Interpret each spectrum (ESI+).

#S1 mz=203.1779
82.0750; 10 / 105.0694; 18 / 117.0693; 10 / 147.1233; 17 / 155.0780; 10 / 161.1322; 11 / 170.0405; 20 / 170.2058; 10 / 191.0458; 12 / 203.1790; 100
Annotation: Composition C15H23+; not identified further. A better scan would help confirm this. Retention time: 3.2 min.

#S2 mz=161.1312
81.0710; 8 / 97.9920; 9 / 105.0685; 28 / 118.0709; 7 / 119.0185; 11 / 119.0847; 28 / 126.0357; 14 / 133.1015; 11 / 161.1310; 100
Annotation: Losses from the precursor: C3H6 to 119.0847, C4H8 to 105.0685. Small ions: 119.0847 C9H11+. No confident formula. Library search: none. Retention time: 3.4 min.

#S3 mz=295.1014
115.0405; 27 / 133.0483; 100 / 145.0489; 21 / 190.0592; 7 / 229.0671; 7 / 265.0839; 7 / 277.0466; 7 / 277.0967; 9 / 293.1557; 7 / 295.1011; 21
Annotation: Ion C11H19O9+, likely [M+H]+ of C11H18O9; structure open. Retention time: 3.8 min.
Annotated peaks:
- 295.1011 = C11H19O9+ (precursor)
- 229.0671 = C10H13O6+ (loss of CH6O3)
- 145.0489 = C6H9O4+
- 133.0483 = C5H9O4+

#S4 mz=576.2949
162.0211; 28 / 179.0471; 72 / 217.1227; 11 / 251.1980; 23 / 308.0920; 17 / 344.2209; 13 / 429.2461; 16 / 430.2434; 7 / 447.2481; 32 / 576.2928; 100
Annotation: Losses from the precursor: C5H7NO3 to 447.2481. No confident formula. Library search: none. Retention time: 4.3 min.

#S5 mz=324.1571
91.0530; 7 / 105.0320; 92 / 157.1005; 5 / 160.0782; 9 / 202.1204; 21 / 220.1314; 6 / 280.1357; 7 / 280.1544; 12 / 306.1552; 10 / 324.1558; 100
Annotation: Ion C20H22NO3+, likely [M+H]+ of C20H21NO3; structure open. A better scan would help confirm this. Retention time: 4.5 min.
Annotated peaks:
- 324.1558 = C20H22NO3+ (precursor)
- 220.1314 = C13H18NO2+
- 202.1204 = C13H16NO+
- 157.1005 = C12H13+
- 105.0320 = C7H5O+
- 91.0530 = C7H7+

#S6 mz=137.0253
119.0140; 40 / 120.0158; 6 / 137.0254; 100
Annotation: Ion C4H9O3S+, likely [M+H]+ of C4H8O3S; structure open. A better scan would help confirm this. Retention time: 4.7 min.
Annotated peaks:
- 137.0254 = C4H9O3S+ (precursor)
- 119.0140 = C4H7O2S+ (loss of H2O)

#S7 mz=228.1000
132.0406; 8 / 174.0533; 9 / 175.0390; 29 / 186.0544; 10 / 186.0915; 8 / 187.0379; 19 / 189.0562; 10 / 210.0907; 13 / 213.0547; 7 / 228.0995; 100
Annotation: Ion formula probably C14H14NO2+. A better scan would help confirm this. Retention time: 4.7 min.

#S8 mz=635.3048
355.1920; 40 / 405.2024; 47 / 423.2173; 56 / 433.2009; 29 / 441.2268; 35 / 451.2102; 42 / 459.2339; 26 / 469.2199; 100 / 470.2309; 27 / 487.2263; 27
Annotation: Tentative formulas, best first: C33H47O12+ (score 0.29, explains 94%). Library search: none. Retention time: 4.8 min.

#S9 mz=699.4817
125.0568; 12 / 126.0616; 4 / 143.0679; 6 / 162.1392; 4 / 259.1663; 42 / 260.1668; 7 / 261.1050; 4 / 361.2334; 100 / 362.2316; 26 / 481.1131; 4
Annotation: Ion formula probably C40H68NaO8+. Retention time: 5.1 min.
Annotated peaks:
- 125.0568 = C5H10NaO2+

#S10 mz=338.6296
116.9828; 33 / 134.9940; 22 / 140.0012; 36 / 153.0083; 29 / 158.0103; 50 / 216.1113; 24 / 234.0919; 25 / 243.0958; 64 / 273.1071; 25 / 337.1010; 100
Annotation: No confident formula. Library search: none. Retention time: 5.3 min.

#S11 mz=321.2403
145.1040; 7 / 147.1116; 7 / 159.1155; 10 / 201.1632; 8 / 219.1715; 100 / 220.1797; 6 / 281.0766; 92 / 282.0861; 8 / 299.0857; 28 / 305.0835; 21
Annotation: Ion formula probably C20H33O3+. A better scan would help confirm this. Some main peaks are unassigned, so the spectrum may be mixed. Retention time: 5.8 min.

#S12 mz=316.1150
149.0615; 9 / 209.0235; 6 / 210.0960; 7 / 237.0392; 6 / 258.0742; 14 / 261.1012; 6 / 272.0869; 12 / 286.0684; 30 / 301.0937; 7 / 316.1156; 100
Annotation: Ion formula probably C17H18NO5+. A better scan would help confirm this. Retention time: 6.1 min.

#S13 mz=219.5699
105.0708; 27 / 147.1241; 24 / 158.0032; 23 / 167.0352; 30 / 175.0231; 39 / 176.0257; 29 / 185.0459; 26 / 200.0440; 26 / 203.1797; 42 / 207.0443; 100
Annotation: No confident formula. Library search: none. Retention time: 6.1 min.

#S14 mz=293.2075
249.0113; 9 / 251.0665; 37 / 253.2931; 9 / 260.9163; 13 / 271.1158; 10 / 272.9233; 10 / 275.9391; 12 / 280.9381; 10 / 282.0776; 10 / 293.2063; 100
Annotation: Composition C16H30NaO3+; not identified further. Another ion of the same compound would help confirm this. Retention time: 7.2 min.

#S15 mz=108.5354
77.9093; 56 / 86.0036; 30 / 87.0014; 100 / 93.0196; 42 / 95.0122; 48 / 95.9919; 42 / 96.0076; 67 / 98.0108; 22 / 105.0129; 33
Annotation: No confident formula. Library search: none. Retention time: 8.3 min.

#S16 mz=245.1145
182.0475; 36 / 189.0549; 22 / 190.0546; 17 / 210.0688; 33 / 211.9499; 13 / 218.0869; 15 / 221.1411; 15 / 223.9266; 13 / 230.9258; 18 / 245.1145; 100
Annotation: No confident formula. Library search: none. Retention time: 8.3 min.

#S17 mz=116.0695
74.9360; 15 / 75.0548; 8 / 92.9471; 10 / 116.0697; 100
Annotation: Ion formula probably C5H10NO2+. A better scan would help confirm this. Retention time: 13.6 min.

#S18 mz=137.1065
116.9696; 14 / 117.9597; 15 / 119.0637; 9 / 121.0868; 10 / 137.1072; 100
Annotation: Ion formula probably C8H13N2+. May be an in-source fragment. Retention time: 14.4 min.

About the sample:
Sample origin: Citrus sinensis
Instrument: maXis 4G
Study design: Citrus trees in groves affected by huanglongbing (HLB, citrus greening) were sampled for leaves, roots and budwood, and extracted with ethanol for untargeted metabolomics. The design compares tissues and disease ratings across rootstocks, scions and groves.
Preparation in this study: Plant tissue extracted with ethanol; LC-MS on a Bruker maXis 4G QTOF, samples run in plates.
This injection: material: Leaf; hlb disease rating: 3; genotype: rootstock: Swingle; strain: Valencia
Project: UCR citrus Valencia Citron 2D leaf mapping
